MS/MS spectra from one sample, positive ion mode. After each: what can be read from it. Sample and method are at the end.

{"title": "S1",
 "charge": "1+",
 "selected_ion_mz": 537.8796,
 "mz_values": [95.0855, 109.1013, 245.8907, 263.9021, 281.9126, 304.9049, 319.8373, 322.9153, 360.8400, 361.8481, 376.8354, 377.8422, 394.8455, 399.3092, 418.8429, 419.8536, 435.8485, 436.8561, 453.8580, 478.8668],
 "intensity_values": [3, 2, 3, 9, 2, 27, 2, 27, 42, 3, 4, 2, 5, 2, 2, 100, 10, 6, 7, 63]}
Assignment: Reads as inorganic or metal-containing ion. Confidence 0.80. tR 1710 s.

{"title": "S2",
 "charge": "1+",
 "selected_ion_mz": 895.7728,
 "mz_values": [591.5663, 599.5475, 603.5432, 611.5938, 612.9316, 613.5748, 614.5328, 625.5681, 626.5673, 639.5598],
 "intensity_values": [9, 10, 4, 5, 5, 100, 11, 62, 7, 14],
 "ann": ["", "", "", "", "", "C38H77O5+", "", "", "", ""]}
Assignment: Likely formula C56H104O6 ([M+Na]+, ion C56H104NaO6+). This scan alone may not settle the call. Confidence 0.92. tR 1712 s.

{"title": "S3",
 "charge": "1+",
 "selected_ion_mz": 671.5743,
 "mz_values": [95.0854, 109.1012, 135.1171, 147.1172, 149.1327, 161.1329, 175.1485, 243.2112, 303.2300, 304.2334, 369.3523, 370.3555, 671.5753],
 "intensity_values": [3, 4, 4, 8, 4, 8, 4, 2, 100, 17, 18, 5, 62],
 "ann": ["", "", "C10H15+", "C11H15+", "", "C12H17+", "", "", "C18H32NaO2+", "", "C27H45+", "", "C45H76NaO2+ (precursor)"]}
Assignment: A weak lead: CE 18:2, C45H76O2, [M+Na]+. Confidence 0.57. tR 1712 s.

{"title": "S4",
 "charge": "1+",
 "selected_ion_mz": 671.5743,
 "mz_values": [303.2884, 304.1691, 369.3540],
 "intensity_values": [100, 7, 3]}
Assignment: The ion is C45H76NaO2+. This scan alone may not settle the call. Some main peaks are unassigned, so the spectrum may be mixed. tR 1712 s.

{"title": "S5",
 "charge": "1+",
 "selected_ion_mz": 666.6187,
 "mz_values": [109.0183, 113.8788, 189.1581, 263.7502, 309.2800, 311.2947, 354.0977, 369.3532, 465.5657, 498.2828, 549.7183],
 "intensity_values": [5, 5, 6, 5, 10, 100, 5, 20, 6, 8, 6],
 "ann": ["", "", "", "", "C20H37O2+", "C20H39O2+", "", "C27H45+", "", "", ""]}
Assignment: Likely the lipid CE 18:2 (C45H76O2, [M+NH4]+). This scan alone may not settle the call. Confidence 0.89. tR 1712 s.

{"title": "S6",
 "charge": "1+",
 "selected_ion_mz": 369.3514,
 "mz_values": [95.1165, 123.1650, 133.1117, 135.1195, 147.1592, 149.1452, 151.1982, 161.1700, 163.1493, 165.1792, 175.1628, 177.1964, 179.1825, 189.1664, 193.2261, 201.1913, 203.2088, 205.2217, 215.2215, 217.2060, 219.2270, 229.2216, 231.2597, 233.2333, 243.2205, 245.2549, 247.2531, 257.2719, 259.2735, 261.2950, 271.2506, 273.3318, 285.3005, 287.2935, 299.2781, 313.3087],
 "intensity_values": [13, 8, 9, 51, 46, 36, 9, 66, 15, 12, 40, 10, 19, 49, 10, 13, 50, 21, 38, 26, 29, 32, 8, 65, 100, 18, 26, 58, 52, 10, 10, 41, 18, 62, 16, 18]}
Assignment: The ion is C27H45+. This scan alone may not settle the call. Some main peaks are unassigned, so the spectrum may be mixed. tR 1714 s.

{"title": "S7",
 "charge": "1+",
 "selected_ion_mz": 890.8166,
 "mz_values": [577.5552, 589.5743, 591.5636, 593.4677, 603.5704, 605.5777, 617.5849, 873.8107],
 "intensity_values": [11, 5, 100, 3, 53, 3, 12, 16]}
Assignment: Tentative composition C56H108NO6+. This scan alone may not settle the call. tR 1714 s.

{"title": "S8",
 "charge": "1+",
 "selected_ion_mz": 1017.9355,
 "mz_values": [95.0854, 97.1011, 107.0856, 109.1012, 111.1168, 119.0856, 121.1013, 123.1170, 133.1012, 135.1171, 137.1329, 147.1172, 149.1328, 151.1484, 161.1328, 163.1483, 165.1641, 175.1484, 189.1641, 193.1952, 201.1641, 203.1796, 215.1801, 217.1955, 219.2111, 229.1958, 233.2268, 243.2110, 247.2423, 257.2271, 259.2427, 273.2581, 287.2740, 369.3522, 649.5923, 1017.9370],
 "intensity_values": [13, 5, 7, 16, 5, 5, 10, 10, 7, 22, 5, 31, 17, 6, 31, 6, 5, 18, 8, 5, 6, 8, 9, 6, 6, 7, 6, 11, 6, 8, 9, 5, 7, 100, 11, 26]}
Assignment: Low-mass fragments fit 163.1483 C12H19+, 161.1328 C12H17+, 151.1484 C11H19+, 149.1328 C11H17+, 147.1172 C11H15+, 135.1171 C10H15+, 133.1012 C10H13+, 123.1170 C9H15+, 121.1013 C9H13+, 119.0856 C9H11+, 111.1168 C8H15+, 109.1012 C8H13+, 107.0856 C8H11+, 95.0854 C7H11+. tR 1718 s.

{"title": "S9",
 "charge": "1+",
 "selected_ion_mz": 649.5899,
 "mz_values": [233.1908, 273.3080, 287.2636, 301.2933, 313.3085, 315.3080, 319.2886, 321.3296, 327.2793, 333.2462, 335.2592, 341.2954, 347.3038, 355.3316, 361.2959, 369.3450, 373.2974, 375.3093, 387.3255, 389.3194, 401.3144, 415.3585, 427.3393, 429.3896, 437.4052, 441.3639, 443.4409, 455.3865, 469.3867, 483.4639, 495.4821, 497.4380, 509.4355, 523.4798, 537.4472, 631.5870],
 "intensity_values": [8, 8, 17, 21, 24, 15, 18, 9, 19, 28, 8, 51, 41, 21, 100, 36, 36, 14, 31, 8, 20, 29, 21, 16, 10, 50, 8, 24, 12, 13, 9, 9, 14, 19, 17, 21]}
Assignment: Tentative composition C45H77O2+. This scan alone may not settle the call. Some main peaks are unassigned, so the spectrum may be mixed. tR 1719 s.

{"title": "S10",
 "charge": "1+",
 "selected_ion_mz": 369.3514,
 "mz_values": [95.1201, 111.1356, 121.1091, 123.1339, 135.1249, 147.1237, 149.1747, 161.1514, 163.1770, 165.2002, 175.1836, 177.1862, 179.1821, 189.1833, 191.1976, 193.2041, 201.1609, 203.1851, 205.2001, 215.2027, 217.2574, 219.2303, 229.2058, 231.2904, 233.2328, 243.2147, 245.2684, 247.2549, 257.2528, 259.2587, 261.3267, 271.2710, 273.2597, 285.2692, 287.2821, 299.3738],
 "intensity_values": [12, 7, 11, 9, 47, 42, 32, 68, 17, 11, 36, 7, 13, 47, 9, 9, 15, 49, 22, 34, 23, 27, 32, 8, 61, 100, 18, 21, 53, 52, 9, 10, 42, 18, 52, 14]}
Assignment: The ion is C27H45+. This scan alone may not settle the call. Some main peaks are unassigned, so the spectrum may be mixed. tR 1723 s.

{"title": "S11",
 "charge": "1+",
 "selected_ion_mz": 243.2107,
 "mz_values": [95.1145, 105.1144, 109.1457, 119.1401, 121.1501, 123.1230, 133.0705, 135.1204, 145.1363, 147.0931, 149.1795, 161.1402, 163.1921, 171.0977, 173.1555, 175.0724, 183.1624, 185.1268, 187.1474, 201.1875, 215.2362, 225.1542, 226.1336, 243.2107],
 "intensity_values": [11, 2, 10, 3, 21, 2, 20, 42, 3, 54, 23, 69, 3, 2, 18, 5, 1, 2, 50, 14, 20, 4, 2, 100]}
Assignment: The ion is C18H27+. This scan alone may not settle the call. Some main peaks are unassigned, so the spectrum may be mixed. tR 1725 s.

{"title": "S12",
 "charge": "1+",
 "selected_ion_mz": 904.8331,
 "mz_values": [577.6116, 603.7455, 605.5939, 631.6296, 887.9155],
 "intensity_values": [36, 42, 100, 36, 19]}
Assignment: The ion is C57H110NO6+. This scan alone may not settle the call. tR 1727 s.

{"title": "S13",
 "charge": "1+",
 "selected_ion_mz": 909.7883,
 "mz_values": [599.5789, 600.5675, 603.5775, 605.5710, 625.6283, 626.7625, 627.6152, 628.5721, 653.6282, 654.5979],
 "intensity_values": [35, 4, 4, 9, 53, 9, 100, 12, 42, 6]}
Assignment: The ion is C57H106NaO6+. This scan alone may not settle the call. tR 1727 s.

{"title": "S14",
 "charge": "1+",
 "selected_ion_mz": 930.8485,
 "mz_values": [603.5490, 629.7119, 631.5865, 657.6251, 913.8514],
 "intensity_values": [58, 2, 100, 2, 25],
 "ann": ["", "", "C38H79O6+", "", ""]}
Assignment: Tentative composition C59H112NO6+. tR 1727 s.

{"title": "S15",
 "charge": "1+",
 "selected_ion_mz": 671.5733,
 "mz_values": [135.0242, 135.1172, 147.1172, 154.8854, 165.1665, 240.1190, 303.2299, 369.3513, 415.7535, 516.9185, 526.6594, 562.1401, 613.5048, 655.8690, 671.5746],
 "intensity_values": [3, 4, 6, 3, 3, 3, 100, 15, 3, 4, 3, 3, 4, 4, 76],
 "ann": ["", "", "C11H15+", "", "", "", "C18H32NaO2+", "C27H45+", "", "", "", "", "", "", "C45H76NaO2+ (precursor)"]}
Assignment: A weak lead: CE 18:2, C45H76O2, [M+Na]+. Confidence 0.55. tR 1730 s.

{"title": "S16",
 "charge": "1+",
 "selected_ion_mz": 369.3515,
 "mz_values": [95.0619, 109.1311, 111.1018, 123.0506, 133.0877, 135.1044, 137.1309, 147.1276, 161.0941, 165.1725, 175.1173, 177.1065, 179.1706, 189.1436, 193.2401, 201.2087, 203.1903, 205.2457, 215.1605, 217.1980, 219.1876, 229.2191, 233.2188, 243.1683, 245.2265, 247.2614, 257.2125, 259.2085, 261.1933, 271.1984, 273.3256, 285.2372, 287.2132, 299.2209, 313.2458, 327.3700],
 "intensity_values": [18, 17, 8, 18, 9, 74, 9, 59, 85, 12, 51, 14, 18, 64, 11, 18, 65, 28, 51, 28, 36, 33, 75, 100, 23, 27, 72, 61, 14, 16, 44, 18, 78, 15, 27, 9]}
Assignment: The ion is C27H45+. This scan alone may not settle the call. Some main peaks are unassigned, so the spectrum may be mixed. tR 1731 s.

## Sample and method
Sample origin: Homo sapiens
Acquired on: LTQ Velos ETD
Method: LC-MS/MS lipidomics, positive mode
Clinical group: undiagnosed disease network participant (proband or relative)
Material: blood plasma
Data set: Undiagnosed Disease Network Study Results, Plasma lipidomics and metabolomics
